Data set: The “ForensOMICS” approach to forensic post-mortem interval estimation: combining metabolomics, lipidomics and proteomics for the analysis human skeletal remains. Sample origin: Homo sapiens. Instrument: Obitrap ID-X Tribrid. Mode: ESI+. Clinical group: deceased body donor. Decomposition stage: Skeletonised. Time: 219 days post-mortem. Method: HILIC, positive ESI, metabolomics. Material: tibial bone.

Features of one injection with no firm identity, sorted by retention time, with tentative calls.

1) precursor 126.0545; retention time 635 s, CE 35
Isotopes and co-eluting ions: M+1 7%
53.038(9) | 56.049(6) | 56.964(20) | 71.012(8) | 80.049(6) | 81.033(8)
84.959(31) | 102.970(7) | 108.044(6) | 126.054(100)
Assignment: C6H8NO2+; most likely C6H7NO2 as [M+H]+. No structure assigned.

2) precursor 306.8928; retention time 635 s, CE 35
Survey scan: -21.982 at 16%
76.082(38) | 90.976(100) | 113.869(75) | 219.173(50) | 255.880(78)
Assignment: Likely inorganic or metal-containing ion.

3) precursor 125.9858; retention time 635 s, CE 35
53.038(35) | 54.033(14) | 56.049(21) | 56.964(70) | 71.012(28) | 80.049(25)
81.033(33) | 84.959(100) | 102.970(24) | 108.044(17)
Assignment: No confident match or formula. The spectrum may be mixed.
